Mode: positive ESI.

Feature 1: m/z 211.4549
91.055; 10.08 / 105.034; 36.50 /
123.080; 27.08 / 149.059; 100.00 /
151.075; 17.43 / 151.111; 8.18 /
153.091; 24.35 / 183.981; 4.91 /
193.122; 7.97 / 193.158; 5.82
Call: Not annotated. The spectrum may be mixed. RT 1325 s. CE 30.

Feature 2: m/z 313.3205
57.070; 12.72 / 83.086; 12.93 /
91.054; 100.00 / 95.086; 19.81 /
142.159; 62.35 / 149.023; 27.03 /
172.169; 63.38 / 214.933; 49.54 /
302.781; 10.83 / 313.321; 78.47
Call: C19H41N2O+; most likely C19H40N2O as [M+H]+. No structure assigned. The spectrum may be mixed. RT 1326 s. CE 30.
Assigned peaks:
  57.070: C4H9+
  83.086: C6H11+
  91.054: C7H7+
  95.086: C7H11+
  142.159: C9H20N+
  172.169: C10H22NO+
  313.321: C19H41N2O+ (precursor)
Possible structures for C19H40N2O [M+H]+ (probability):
  CCCCCCCCNCCC(=O)NCCCCCCCC (in silico): 0.15
  not listed: 0.85

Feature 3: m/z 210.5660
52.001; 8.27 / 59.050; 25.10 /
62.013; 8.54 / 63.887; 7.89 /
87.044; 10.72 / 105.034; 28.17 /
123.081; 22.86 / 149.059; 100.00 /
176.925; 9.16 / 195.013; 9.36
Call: Unknown. The spectrum may be mixed. RT 1326 s. CE 30.

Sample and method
Mass spectrometer: Thermo Q Exactive HF-X Orbitrap
Study design: Hep3B liver cells expressing wild type or I148M mutant PNPLA3 were grown with or without oleic acid to study effects on the cellular lipidome. The design crosses genotype with oleic acid supplementation, with three biological replicates and technical injections each.
Run details: run type: pooled QC; method: data-dependent MS2, positive mode; chromatography: Reversed phase; Thermo Accucore C30 (150 x 2.1mm,2.6um); material: Hep3B Cells
Data set: Hep3B PNPLA3 wild type and PNPLA3(I148M) lipidomics
